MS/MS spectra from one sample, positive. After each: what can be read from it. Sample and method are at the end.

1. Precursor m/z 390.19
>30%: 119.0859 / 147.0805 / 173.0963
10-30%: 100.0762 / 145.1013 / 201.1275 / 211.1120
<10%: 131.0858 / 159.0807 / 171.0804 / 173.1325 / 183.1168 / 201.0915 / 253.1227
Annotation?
Fragments with one fitting formula: 173.0963 C12H13O+, 159.0807 C11H11O+, 147.0805 C10H11O+, 145.1013 C11H13+, 131.0858 C10H11+, 119.0859 C9H11+, 100.0762 C5H10NO+. tR 167 s.

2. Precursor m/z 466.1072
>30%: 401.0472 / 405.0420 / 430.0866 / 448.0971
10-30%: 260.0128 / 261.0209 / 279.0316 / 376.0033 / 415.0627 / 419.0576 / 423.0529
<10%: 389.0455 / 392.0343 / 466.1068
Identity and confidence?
No annotation. tR 159 s.

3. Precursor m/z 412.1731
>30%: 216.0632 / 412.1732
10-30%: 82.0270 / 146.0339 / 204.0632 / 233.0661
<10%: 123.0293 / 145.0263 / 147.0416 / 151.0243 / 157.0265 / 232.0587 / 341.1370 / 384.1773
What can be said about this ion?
No confident match or formula. tR 172 s.

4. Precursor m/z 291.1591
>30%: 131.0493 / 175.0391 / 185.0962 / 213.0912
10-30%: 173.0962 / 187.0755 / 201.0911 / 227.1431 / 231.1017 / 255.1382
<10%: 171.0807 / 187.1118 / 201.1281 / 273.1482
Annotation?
Fragments with one fitting formula: 173.0962 C12H13O+, 171.0807 C12H11O+, 131.0493 C9H7O+. tR 169 s.

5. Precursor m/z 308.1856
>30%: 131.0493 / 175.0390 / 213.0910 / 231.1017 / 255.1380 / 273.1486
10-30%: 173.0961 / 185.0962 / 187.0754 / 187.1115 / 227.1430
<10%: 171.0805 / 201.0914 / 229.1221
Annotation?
Fragments with one fitting formula: 131.0493 C9H7O+. tR 169 s.

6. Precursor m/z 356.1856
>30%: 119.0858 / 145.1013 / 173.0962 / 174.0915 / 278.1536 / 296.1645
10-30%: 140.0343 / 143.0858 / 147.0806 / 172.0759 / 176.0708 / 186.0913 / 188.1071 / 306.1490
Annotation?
Fragments with one fitting formula: 174.0915 C11H12NO+, 173.0962 C12H13O+, 172.0759 C11H10NO+, 147.0806 C10H11O+, 145.1013 C11H13+, 143.0858 C11H11+, 140.0343 C6H6NO3+, 119.0858 C9H11+. tR 166 s.

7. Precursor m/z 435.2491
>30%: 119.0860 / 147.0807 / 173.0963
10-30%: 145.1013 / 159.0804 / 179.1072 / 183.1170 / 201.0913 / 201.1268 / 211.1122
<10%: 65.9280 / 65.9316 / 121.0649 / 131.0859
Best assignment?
Fragments with one fitting formula: 173.0963 C12H13O+, 147.0807 C10H11O+, 145.1013 C11H13+, 131.0859 C10H11+, 121.0649 C8H9O+, 119.0860 C9H11+. tR 172 s.

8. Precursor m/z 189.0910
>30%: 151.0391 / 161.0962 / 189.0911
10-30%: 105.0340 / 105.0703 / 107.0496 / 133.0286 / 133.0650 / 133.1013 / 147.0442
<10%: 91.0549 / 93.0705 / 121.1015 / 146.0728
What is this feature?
Fragments with one fitting formula: 133.1013 C10H13+, 133.0650 C9H9O+, 107.0496 C7H7O+, 105.0703 C8H9+, 93.0705 C7H9+, 91.0549 C7H7+. tR 162 s.

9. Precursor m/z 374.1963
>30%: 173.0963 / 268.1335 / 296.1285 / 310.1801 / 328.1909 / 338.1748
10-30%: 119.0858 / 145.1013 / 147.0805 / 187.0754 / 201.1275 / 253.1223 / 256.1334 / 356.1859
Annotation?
Fragments with one fitting formula: 173.0963 C12H13O+, 147.0805 C10H11O+, 145.1013 C11H13+, 119.0858 C9H11+. tR 162 s.

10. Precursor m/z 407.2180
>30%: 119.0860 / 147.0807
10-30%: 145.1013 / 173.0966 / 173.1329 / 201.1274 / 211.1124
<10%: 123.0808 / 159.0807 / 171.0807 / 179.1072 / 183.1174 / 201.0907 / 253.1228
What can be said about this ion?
Fragments with one fitting formula: 173.1329 C13H17+, 171.0807 C12H11O+, 159.0807 C11H11O+, 147.0807 C10H11O+, 145.1013 C11H13+, 119.0860 C9H11+. tR 173 s.

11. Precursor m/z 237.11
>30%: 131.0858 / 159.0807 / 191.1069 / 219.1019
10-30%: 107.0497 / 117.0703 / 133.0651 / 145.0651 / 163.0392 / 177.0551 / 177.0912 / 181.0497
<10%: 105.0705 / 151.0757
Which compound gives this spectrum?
No annotation. tR 160 s.

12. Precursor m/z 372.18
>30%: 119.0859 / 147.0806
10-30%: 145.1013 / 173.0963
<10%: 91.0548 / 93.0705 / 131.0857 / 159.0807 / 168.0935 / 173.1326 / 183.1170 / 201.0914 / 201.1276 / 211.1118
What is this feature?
Fragments with one fitting formula: 173.0963 C12H13O+, 159.0807 C11H11O+, 147.0806 C10H11O+, 145.1013 C11H13+, 131.0857 C10H11+, 119.0859 C9H11+, 93.0705 C7H9+, 91.0548 C7H7+. tR 168 s.

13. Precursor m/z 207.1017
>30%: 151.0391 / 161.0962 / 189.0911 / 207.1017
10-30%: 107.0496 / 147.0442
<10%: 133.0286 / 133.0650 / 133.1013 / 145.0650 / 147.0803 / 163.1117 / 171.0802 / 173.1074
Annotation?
Fragments with one fitting formula: 151.0391 C8H7O3+, 133.0650 C9H9O+, 107.0496 C7H7O+. tR 162 s.

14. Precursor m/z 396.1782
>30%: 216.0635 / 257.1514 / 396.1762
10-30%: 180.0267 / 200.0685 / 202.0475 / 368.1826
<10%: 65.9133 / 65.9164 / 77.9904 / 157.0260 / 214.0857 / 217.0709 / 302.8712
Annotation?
No annotation. tR 170 s.

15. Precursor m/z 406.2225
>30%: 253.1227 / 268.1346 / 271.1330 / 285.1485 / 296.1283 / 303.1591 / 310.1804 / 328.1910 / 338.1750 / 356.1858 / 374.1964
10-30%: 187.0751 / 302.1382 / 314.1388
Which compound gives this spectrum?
No annotation. tR 162 s.

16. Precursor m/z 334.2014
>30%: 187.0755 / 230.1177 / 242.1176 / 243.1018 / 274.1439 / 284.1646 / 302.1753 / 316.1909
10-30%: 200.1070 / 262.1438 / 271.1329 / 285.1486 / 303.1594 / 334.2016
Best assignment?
Unknown. tR 165 s.

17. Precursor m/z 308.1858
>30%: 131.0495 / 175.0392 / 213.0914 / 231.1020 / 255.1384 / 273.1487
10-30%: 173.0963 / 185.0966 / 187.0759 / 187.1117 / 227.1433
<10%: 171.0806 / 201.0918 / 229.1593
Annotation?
Fragments with one fitting formula: 173.0963 C12H13O+. tR 172 s.

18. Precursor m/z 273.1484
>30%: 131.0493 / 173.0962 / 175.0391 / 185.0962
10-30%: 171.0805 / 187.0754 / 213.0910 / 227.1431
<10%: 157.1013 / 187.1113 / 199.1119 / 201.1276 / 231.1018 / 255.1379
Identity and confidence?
Fragments with one fitting formula: 157.1013 C12H13+, 131.0493 C9H7O+. tR 169 s.

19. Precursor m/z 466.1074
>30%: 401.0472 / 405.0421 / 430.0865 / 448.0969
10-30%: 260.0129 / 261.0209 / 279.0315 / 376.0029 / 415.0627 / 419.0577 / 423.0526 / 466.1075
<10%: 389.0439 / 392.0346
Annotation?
Unassigned. tR 163 s.

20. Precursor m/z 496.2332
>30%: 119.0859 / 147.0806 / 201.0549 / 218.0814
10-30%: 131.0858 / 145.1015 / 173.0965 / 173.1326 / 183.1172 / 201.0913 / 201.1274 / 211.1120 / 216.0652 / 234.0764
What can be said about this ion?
Fragments with one fitting formula: 147.0806 C10H11O+, 145.1015 C11H13+, 131.0858 C10H11+, 119.0859 C9H11+. tR 167 s.

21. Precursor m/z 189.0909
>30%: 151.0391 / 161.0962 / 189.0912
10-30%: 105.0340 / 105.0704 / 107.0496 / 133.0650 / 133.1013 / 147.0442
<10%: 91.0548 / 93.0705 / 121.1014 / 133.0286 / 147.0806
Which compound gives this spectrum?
Fragments with one fitting formula: 161.0962 C11H13O+, 147.0806 C10H11O+, 133.1013 C10H13+, 133.0650 C9H9O+, 107.0496 C7H7O+, 105.0704 C8H9+, 93.0705 C7H9+, 91.0548 C7H7+. tR 169 s.

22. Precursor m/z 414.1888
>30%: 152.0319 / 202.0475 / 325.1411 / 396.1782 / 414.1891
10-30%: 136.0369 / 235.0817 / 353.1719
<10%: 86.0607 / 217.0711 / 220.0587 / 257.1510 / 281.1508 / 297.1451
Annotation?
No annotation. tR 160 s.

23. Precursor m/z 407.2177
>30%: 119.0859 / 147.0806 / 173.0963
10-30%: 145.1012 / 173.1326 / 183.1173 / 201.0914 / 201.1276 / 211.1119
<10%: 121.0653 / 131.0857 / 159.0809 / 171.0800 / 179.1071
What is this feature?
Fragments with one fitting formula: 173.0963 C12H13O+, 147.0806 C10H11O+, 131.0857 C10H11+, 121.0653 C8H9O+, 119.0859 C9H11+. tR 170 s.

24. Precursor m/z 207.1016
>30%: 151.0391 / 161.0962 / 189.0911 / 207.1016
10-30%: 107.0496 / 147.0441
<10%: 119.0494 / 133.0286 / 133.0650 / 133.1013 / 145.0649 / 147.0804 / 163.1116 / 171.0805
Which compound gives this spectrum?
Fragments with one fitting formula: 151.0391 C8H7O3+, 133.0650 C9H9O+, 107.0496 C7H7O+. tR 169 s.

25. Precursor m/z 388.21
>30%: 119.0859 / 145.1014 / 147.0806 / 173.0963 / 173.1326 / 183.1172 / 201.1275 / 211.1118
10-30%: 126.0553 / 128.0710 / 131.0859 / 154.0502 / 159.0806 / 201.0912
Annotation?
Fragments with one fitting formula: 173.1326 C13H17+, 173.0963 C12H13O+, 159.0806 C11H11O+, 154.0502 C7H8NO3+, 147.0806 C10H11O+, 145.1014 C11H13+, 131.0859 C10H11+, 128.0710 C6H10NO2+, 126.0553 C6H8NO2+, 119.0859 C9H11+. tR 171 s.

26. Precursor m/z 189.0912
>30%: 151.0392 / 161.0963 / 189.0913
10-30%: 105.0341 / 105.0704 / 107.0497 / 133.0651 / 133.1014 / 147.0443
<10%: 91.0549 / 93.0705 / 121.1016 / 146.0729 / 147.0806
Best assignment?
Fragments with one fitting formula: 161.0963 C11H13O+, 147.0806 C10H11O+, 133.1014 C10H13+, 107.0497 C7H7O+, 105.0704 C8H9+, 93.0705 C7H9+, 91.0549 C7H7+. tR 173 s.

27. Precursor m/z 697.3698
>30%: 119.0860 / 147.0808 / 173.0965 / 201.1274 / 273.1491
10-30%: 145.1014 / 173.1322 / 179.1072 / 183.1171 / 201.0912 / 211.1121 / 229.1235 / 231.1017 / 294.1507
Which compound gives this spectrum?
Fragments with one fitting formula: 145.1014 C11H13+, 119.0860 C9H11+. tR 173 s.

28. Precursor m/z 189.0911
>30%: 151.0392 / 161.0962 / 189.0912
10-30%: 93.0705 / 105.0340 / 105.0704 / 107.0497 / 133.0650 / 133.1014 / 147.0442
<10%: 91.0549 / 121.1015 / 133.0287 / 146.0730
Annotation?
Fragments with one fitting formula: 161.0962 C11H13O+, 133.1014 C10H13+, 133.0650 C9H9O+, 107.0497 C7H7O+, 105.0704 C8H9+, 93.0705 C7H9+, 91.0549 C7H7+. tR 165 s.

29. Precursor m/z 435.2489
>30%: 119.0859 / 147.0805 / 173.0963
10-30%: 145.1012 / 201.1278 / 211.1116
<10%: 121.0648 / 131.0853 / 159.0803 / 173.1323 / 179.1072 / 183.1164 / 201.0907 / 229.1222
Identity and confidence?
Fragments with one fitting formula: 173.0963 C12H13O+, 147.0805 C10H11O+, 121.0648 C8H9O+, 119.0859 C9H11+. tR 168 s.

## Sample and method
Species: Penicillium sp.
MS platform: Q-Exactive Plus
Preparation in this study: Q-Exactive Plus, data-dependent MS2, positive mode.
Medium: potato dextrose broth, SPE-depleted
Method: Q-Exactive Plus, ddMS2, positive mode
Title: Penicillium sp SPE DepletedMedia
Accession: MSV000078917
